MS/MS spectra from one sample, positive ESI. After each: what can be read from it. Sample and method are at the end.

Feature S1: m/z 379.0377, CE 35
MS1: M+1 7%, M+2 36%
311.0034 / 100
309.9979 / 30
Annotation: Likely inorganic or metal-containing ion. This scan alone may not settle the call. Confidence 0.78. Elutes at 1280 s.

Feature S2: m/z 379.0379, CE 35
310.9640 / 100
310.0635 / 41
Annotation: Likely inorganic or metal-containing ion. This scan alone may not settle the call. Confidence 0.78. Elutes at 1282 s.

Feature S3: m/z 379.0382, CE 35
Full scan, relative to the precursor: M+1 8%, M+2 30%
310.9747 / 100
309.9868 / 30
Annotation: Likely inorganic or metal-containing ion. This scan alone may not settle the call. Confidence 0.78. Elutes at 1255 s.

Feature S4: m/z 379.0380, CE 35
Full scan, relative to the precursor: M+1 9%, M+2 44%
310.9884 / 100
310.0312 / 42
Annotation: Likely inorganic or metal-containing ion. This scan alone may not settle the call. Confidence 0.78. Elutes at 1261 s.

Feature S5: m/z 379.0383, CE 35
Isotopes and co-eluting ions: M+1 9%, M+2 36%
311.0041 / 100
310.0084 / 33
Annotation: Likely inorganic or metal-containing ion. This scan alone may not settle the call. Confidence 0.78. Elutes at 1273 s.

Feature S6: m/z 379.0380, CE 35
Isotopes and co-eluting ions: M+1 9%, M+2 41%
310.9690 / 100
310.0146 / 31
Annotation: Likely inorganic or metal-containing ion. This scan alone may not settle the call. Confidence 0.78. Elutes at 1269 s.

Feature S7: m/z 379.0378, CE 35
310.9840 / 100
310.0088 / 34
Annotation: Likely inorganic or metal-containing ion. This scan alone may not settle the call. Confidence 0.78. Elutes at 1275 s.

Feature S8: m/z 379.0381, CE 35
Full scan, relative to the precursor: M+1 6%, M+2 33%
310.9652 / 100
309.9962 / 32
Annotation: Likely inorganic or metal-containing ion. This scan alone may not settle the call. Confidence 0.78. Elutes at 1271 s.

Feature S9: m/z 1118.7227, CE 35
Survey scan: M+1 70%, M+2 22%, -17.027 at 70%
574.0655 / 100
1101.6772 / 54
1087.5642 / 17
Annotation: Best ion formula, uncertain: C60H96N9O11+. This ion alone may not settle the call. Much of the strong signal is not assigned to this ion. Elutes at 1272 s.

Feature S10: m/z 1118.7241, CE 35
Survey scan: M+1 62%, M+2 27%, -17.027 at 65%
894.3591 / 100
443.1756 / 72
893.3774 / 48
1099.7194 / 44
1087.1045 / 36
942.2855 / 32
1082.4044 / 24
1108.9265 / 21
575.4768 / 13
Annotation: Best ion formula, uncertain: C60H96N9O11+. This ion alone may not settle the call. Much of the strong signal is not assigned to this ion. Elutes at 1265 s.

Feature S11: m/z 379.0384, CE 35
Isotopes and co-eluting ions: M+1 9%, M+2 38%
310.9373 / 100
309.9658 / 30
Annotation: Likely inorganic or metal-containing ion. This scan alone may not settle the call. Confidence 0.78. Elutes at 1284 s.

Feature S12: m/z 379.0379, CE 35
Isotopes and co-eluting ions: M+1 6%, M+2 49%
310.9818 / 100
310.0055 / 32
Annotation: Likely inorganic or metal-containing ion. This scan alone may not settle the call. Confidence 0.78. Elutes at 1286 s.

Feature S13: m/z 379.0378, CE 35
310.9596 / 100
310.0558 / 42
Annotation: Likely inorganic or metal-containing ion. This scan alone may not settle the call. Confidence 0.78. Elutes at 1257 s.

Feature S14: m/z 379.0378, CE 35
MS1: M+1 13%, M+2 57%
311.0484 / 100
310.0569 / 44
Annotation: Likely inorganic or metal-containing ion. This scan alone may not settle the call. Confidence 0.78. Elutes at 1278 s.

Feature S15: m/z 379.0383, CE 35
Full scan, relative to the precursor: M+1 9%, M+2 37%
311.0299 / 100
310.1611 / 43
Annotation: Likely inorganic or metal-containing ion. This scan alone may not settle the call. Confidence 0.78. Elutes at 1259 s.

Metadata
Organism listed for the study: Brassica oleracea var. capitata
Mass spectrometer: LTQ-FT (Thermo Fisher Scientific)
This injection: organism: Brassica oleracea var. capitata; cultivar: YR Tenkuu; tissue: leaf
Data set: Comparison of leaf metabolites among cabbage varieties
